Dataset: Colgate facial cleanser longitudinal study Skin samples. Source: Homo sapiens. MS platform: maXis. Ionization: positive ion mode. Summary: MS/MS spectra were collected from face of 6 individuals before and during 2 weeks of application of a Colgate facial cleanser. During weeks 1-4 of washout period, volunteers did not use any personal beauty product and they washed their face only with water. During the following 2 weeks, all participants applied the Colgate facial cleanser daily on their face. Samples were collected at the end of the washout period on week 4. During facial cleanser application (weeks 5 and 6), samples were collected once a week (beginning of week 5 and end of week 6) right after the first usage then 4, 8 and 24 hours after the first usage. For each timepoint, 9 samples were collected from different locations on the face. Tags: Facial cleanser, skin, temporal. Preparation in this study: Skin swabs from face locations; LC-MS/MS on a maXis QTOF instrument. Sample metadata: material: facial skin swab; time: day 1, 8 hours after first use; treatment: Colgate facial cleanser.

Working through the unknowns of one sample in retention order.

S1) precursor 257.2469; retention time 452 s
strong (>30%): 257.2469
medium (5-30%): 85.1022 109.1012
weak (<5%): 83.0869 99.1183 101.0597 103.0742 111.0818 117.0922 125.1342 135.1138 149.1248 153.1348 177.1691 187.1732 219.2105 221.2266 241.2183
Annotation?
Likely formula C16H32O2 ([M+H]+, ion C16H33O2+).

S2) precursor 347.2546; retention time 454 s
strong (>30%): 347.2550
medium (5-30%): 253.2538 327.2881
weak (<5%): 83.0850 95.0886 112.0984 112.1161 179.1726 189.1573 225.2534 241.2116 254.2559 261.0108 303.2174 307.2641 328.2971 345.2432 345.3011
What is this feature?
The ion is C20H36NaO3+. This ion alone may not settle the call.

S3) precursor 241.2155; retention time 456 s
strong (>30%): 191.1787 [C14H23+] 209.1888 [C14H25O+] 241.2149 [C15H29O2+ precursor]
medium (5-30%): 95.0844 [C7H11+] 97.0634 [C6H9O+] 109.1007 [C8H13+] 111.0805 [C7H11O+] 121.1009 [C9H13+] 135.1184 149.1319 192.1820 210.1922
weak (<5%): 97.1013 [C7H13+] 111.1164 [C8H15+] 123.1150 125.0950 [C8H13O+] 143.1066 [C8H15O2+] 157.1206 [C9H17O2+]
Identity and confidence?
Likely formula C15H28O2 ([M+H]+, ion C15H29O2+). Class: Fatty Acyls.

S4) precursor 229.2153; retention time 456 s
strong (>30%): 229.2155 [C14H29O2+ precursor]
medium (5-30%): 201.1838 [C12H25O2+]
weak (<5%): 85.1015 [C6H13+] 97.0682 101.0586 [C5H9O2+] 103.0728 107.0865 [C8H11+] 110.1025 117.0924 119.0866 123.1161 131.1064 [C7H15O2+] 159.1380 163.1517 165.1628 [C12H21+] 177.1595 202.1846 219.1939
Best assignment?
Tentatively Ethyl dodecanoate, CCCCCCCCCCCC(=O)OCC or a related isomer (C14H28O2, [M+H]+). Class: Fatty Acyls.
Candidates for C14H28O2 [M+H]+, with the chance of each: Ethyl dodecanoate, CCCCCCCCCCCC(=O)OCC: 0.63; other: 0.37

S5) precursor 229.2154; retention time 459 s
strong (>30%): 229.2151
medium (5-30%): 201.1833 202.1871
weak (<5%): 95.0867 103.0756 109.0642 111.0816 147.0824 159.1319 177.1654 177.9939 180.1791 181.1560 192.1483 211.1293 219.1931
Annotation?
The ion is C14H29O2+. A better scan would help confirm this.

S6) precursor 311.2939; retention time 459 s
strong (>30%): 247.2413 [C18H31+] 265.2524 [C18H33O+] 311.2946 [C20H39O2+ precursor]
medium (5-30%): 95.0851 [C7H11+] 97.1000 [C7H13+] 135.1164 [C10H15+] 149.1343 167.1379 177.1628 199.1704 213.1875 227.1986 [C14H27O2+] 231.2078 248.2379 249.2224 [C17H29O+] 266.2556 270.2780 279.2702
Identity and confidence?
Likely formula C20H38O2 ([M+H]+, ion C20H39O2+). Class: Fatty Acyls.

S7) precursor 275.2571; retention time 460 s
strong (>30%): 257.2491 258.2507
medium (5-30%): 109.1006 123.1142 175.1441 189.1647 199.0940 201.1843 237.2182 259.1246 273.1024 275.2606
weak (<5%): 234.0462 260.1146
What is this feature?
Tentative composition C16H35O3+. A better scan would help confirm this.

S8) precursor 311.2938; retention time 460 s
strong (>30%): 247.2418 [C18H31+] 265.2529 [C18H33O+] 270.2776 311.2951 [C20H39O2+ precursor]
medium (5-30%): 83.0846 [C6H11+] 97.0670 109.1038 111.1186 121.1021 [C9H13+] 135.1159 [C10H15+] 163.1496 177.1688 195.1753 [C13H23O+] 241.2193 245.2273 [C18H29+] 266.2536 271.2858 281.2434
Which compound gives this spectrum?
Likely formula C20H38O2 ([M+H]+, ion C20H39O2+). Class: Fatty Acyls.

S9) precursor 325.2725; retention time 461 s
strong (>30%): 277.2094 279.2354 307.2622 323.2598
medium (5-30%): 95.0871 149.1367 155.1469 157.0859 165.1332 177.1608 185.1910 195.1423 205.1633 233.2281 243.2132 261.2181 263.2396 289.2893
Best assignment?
Neutral losses: H2O to 307.2622. Formula: undetermined. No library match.

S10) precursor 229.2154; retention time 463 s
strong (>30%): 201.1845 [C12H25O2+] 229.2152 [C14H29O2+ precursor]
medium (5-30%): 219.1953
weak (<5%): 103.0741 [C5H11O2+] 131.1081 159.1358 183.1738 [C12H23O+] 202.1874
Annotation?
Tentatively Ethyl dodecanoate, CCCCCCCCCCCC(=O)OCC or a related isomer (C14H28O2, [M+H]+).
Candidates for C14H28O2 [M+H]+, with the chance of each: Ethyl dodecanoate, CCCCCCCCCCCC(=O)OCC: 0.67; other: 0.33

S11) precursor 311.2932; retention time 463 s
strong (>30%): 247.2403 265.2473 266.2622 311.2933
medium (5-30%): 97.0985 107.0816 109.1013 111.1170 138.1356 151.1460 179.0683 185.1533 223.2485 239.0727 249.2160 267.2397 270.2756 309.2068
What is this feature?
A weak lead: FA 18:1 ethyl ester, C20H38O2, [M+H]+. Some main peaks are unassigned, so the spectrum may be mixed.

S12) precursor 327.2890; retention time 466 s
strong (>30%): 281.2480 [C18H33O2+] 327.2889 [C20H39O3+ precursor]
medium (5-30%): 83.0844 [C6H11+] 95.0836 97.1008 [C7H13+] 111.1188 125.1304 135.1160 [C10H15+] 171.1373 [C10H19O2+] 189.1642 263.2365 [C18H31O+] 266.2579 282.2516 284.2722 284.2906 295.2639 [C19H35O2+] 299.2568 [C18H35O3+] 311.2921
Best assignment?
Likely formula C20H38O3 ([M+H]+, ion C20H39O3+).

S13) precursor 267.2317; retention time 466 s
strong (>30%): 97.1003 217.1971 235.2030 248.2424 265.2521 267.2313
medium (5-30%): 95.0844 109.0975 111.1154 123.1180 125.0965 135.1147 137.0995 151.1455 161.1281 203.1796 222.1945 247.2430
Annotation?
A weak lead: FA 16:2 methyl ester, C17H30O2, [M+H]+.

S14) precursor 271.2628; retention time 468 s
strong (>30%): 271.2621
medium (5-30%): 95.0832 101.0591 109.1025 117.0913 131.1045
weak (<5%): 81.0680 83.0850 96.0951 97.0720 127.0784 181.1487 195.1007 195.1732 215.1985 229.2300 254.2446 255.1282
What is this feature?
Likely formula C17H34O2 ([M+H]+, ion C17H35O2+).

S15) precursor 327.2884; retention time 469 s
strong (>30%): 265.2510 [C18H33O+] 299.2582 [C18H35O3+]
medium (5-30%): 95.0891 99.0829 109.1038 111.1199 163.1478 [C12H19+] 165.1608 245.2195 247.2368 248.2420 253.2500 [C17H33O+] 263.2368 [C18H31O+] 281.2468 [C18H33O2+] 300.2663 311.2892 325.1953 327.2884 [C20H39O3+ precursor]
Identity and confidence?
Likely formula C20H38O3 ([M+H]+, ion C20H39O3+).

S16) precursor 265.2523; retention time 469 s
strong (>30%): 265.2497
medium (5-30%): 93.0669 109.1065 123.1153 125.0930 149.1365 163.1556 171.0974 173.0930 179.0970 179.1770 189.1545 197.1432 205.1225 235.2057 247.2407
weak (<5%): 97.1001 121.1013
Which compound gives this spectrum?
Tentative composition C18H33O+. May be an in-source fragment.

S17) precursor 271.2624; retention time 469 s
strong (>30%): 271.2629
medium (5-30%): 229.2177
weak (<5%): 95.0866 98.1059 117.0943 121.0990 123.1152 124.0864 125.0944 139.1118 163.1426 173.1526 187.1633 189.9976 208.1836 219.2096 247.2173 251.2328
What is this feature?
The ion is C17H35O2+. A better scan would help confirm this.

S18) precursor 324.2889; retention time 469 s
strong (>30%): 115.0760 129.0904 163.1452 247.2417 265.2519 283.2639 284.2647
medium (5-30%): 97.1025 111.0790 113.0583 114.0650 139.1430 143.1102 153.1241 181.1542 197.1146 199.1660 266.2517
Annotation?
The ion is C20H38NO2+. Some main peaks are unassigned, so the spectrum may be mixed.

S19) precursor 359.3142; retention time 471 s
strong (>30%): 267.2685 [C18H35O+] 341.3035 [C21H41O3+]
medium (5-30%): 85.1026 95.0853 [C7H11+] 109.0986 268.2723 285.2778 [C18H37O2+] 342.3027 359.3125 [C21H43O4+ precursor]
weak (<5%): 123.1167 208.2149 343.3080
Which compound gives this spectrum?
A weak lead: MG 18:0, C21H42O4, [M+H]+. A better scan would help confirm this.

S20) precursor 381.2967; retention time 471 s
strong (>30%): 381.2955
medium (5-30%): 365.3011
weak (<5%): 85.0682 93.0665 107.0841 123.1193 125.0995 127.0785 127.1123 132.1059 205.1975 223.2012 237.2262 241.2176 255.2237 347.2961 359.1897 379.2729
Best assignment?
The ion is C21H42NaO4+. This ion alone may not settle the call.

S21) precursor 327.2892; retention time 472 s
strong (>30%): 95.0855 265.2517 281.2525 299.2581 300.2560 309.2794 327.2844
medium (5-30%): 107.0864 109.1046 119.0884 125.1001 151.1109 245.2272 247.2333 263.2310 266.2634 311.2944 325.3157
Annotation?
Neutral losses: H2O to 309.2794, C2H4 to 299.2581. Fragments with one fitting formula: 107.0864 C8H11+, 95.0855 C7H11+. Formula: undetermined. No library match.

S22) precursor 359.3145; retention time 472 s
strong (>30%): 267.2658 [C18H35O+] 341.3052 [C21H41O3+]
medium (5-30%): 93.0708 [C7H9+] 95.0844 [C7H11+] 97.1006 [C7H13+] 109.1018 [C8H13+] 123.1139 137.1319 [C10H17+] 141.1662 151.1437 163.0693 167.1880 263.2396 268.2726 296.2405 300.1787 315.2318 342.3097
Which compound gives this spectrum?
A weak lead: MG 18:0, C21H42O4, [M+H]+.

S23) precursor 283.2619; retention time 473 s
strong (>30%): 243.2314 [C15H31O2+]
medium (5-30%): 91.0516 97.0647 [C6H9O+] 129.0864 135.1184 136.1162 149.1364 165.0955 199.1756 199.1986 209.1887 [C14H25O+] 215.2029 216.2040 221.0810 240.2285 242.2791 244.2332 265.2470
Which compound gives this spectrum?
Likely formula C18H34O2 ([M+H]+, ion C18H35O2+).

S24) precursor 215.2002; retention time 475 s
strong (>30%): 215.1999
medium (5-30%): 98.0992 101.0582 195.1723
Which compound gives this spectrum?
Likely formula C13H26O2 ([M+H]+, ion C13H27O2+).

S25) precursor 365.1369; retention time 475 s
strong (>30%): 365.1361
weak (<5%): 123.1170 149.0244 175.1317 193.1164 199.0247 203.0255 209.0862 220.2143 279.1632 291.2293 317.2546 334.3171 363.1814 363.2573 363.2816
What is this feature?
Tentative composition C20H22NaO5+. A better scan would help confirm this.
